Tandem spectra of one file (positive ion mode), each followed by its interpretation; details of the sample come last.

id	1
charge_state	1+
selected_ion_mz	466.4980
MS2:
mz=466.497 h=1000 ann=precursor;
mz=109.101 h=149 ann=C8H13+;
mz=95.086 h=147 ann=C7H11+;
mz=71.086 h=73 ann=C5H11+;
mz=69.070 h=73 ann=C5H9+;
mz=368.352 h=66;
mz=83.086 h=65 ann=C6H11+;
mz=60.081 h=63 ann=C3H10N+;
mz=67.055 h=59 ann=C5H7+;
mz=57.071 h=56 ann=C4H9+;
mz=81.071 h=52 ann=C6H9+;
mz=73.029 h=48;
mz=175.149 h=47;
mz=89.060 h=46;
mz=413.340 h=46;
mz=133.086 h=45;
mz=430.173 h=44;
mz=97.102 h=44 ann=C7H13+
Assignment: Ion formula probably C31H64NO+. It comes off at 6.6 min.
Structure candidates for C31H63NO [M+H]+, most likely first: 2-aminohentriacont-3-en-1-ol, CCCCCCCCCCCCCCCCCCCCCCCCCCCC=CC(N)CO 0.08 | 1-aminohentriacont-3-en-2-ol, CCCCCCCCCCCCCCCCCCCCCCCCCCCC=CC(O)CN 0.07 | hentriacontanamide, CCCCCCCCCCCCCCCCCCCCCCCCCCCCCCC(N)=O 0.05 | not listed 0.80

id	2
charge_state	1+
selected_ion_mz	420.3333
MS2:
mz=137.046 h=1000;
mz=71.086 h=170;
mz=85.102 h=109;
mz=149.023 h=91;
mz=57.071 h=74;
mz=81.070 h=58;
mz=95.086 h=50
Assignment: Fragments with one fitting formula: 85.102 C6H13+, 81.070 C6H9+, 71.086 C5H11+. It comes off at 5.6 min.

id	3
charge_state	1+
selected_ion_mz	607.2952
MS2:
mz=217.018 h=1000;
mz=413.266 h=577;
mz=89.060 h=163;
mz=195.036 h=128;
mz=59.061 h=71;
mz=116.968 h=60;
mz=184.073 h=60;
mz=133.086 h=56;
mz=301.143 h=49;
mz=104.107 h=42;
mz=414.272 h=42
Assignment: Fragments with one fitting formula: 89.060 C4H9O2+, 59.061 C2H7N2+. Often a marker: 89.060 (polyethylene glycol unit); isomers are possible. It comes off at 4.9 min.

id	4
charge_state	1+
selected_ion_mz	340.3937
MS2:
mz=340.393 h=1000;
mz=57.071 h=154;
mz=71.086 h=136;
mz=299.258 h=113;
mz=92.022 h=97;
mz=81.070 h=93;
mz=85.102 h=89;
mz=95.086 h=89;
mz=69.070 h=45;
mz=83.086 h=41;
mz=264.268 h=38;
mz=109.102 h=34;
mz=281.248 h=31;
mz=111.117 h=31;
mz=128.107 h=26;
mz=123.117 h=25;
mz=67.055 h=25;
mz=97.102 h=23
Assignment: Ion formula probably C23H50N+. A better scan would help confirm this. It comes off at 6.0 min.

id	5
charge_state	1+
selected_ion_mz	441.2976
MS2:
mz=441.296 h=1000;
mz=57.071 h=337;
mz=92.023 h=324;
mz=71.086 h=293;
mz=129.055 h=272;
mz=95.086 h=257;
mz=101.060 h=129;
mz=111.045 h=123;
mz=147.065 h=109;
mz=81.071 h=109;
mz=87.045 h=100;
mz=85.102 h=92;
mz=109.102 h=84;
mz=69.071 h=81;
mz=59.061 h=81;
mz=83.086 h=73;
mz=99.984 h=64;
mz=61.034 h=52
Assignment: Fragments with one fitting formula: 129.055 C6H9O3+, 111.045 C6H7O2+, 109.102 C8H13+, 101.060 C5H9O2+, 95.086 C7H11+, 87.045 C4H7O2+, 85.102 C6H13+, 83.086 C6H11+, 81.071 C6H9+, 71.086 C5H11+, 69.071 C5H9+, 57.071 C4H9+. It comes off at 6.6 min.

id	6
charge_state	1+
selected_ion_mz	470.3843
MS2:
mz=271.153 h=1000;
mz=121.065 h=722 ann=C8H9O+;
mz=71.086 h=654 ann=C5H11+;
mz=89.060 h=651;
mz=397.295 h=629 ann=C23H41O5+ (C4H11N lost);
mz=165.091 h=560 ann=C10H13O2+;
mz=188.071 h=365;
mz=85.102 h=364 ann=C6H13+;
mz=95.086 h=265 ann=C7H11+;
mz=470.384 h=261 ann=precursor;
mz=57.071 h=247 ann=C4H9+;
mz=133.086 h=203;
mz=93.070 h=180 ann=C7H9+;
mz=205.097 h=108;
mz=59.061 h=104;
mz=159.092 h=99;
mz=109.102 h=96 ann=C8H13+;
mz=81.070 h=86 ann=C6H9+
Assignment: Likely formula C27H48O5 ([M+NH4]+, ion C27H52NO5+). A better scan would help confirm this. It comes off at 5.2 min.

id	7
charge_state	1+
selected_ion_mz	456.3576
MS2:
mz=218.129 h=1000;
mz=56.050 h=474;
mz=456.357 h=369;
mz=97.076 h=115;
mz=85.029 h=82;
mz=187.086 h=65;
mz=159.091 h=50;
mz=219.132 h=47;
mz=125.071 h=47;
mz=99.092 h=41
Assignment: Fragments with one fitting formula: 97.076 C5H9N2+, 85.029 C4H5O2+. It comes off at 5.0 min.

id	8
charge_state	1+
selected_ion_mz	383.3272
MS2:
mz=102.055 h=1000 ann=C4H8NO2+;
mz=119.082 h=666 ann=C4H11N2O2+;
mz=383.328 h=514 ann=precursor;
mz=87.056 h=490 ann=C3H7N2O+;
mz=351.300 h=134 ann=C21H39N2O2+ (CH4O lost);
mz=146.092 h=95;
mz=81.071 h=82 ann=C6H9+;
mz=69.071 h=72 ann=C5H9+;
mz=95.086 h=70 ann=C7H11+;
mz=83.086 h=58 ann=C6H11+;
mz=104.071 h=55 ann=C4H10NO2+;
mz=101.060 h=54 ann=C5H9O2+;
mz=109.101 h=43 ann=C8H13+;
mz=59.050 h=43 ann=C3H7O+
Assignment: Likely formula C22H42N2O3 ([M+H]+, ion C22H43N2O3+). It comes off at 5.2 min.

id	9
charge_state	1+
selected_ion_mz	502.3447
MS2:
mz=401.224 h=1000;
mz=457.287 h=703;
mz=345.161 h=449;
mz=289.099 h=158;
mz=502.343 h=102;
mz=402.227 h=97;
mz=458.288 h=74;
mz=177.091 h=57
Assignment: Tentative formulas, best first: C30H49NO3P+, score 0.22. It comes off at 6.0 min.

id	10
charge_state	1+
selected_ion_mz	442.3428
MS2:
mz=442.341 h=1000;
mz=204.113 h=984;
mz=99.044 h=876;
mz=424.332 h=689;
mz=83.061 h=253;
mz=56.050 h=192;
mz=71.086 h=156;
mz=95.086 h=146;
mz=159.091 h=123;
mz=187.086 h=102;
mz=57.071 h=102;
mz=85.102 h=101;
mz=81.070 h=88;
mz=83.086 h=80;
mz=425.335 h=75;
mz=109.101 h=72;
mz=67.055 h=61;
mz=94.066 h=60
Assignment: Fragments with one fitting formula: 109.101 C8H13+, 99.044 C5H7O2+, 95.086 C7H11+, 94.066 C6H8N+, 85.102 C6H13+, 83.086 C6H11+, 83.061 C4H7N2+, 81.070 C6H9+, 71.086 C5H11+, 67.055 C5H7+. It comes off at 5.2 min.

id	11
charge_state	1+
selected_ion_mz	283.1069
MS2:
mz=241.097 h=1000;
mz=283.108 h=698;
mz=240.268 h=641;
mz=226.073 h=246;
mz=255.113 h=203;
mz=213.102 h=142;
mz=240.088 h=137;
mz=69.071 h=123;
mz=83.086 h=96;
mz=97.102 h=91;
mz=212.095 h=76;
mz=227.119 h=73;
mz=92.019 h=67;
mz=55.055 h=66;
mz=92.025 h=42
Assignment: Neutral losses: CO to 255.113, C2H2O to 241.097. Fragments with one fitting formula: 97.102 C7H13+, 83.086 C6H11+, 69.071 C5H9+. It comes off at 5.1 min.

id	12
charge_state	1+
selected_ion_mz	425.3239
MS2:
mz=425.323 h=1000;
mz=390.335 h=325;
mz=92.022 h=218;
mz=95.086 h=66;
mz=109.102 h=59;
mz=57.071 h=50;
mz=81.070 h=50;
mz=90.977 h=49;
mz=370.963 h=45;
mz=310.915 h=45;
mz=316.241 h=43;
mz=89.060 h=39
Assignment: Fragments with one fitting formula: 109.102 C8H13+, 95.086 C7H11+, 89.060 C4H9O2+, 81.070 C6H9+, 57.071 C4H9+. It comes off at 6.5 min.

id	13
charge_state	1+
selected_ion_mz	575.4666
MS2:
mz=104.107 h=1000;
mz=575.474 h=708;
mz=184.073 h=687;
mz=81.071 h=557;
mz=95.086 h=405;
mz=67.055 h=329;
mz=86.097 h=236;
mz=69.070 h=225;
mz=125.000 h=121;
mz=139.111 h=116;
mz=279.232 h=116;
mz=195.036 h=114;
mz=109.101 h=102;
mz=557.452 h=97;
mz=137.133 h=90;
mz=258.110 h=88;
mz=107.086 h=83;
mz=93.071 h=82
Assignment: Fragments with one fitting formula: 137.133 C10H17+, 109.101 C8H13+, 107.086 C8H11+, 104.107 C5H14NO+, 95.086 C7H11+, 93.071 C7H9+, 86.097 C5H12N+, 81.071 C6H9+, 69.070 C5H9+, 67.055 C5H7+. Often a marker: 104.107 (choline); isomers are possible. It comes off at 5.3 min.

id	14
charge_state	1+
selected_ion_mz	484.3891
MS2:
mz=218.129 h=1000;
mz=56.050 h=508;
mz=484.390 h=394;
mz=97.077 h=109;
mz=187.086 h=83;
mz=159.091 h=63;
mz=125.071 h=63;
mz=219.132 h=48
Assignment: Fragments with one fitting formula: 125.071 C6H9N2O+, 97.077 C5H9N2+. It comes off at 6.3 min.

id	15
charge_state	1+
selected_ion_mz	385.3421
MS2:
mz=102.055 h=1000 ann=C4H8NO2+;
mz=119.082 h=612 ann=C4H11N2O2+;
mz=87.056 h=559 ann=C3H7N2O+;
mz=385.343 h=360 ann=precursor;
mz=353.316 h=89 ann=C21H41N2O2+ (CH4O lost);
mz=71.086 h=85 ann=C5H11+;
mz=95.086 h=76 ann=C7H11+;
mz=57.071 h=64 ann=C4H9+
Assignment: Likely formula C22H44N2O3 ([M+H]+, ion C22H45N2O3+). It comes off at 6.4 min.

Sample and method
Species: Homo sapiens
Instrument: Q-Exactive MS
Study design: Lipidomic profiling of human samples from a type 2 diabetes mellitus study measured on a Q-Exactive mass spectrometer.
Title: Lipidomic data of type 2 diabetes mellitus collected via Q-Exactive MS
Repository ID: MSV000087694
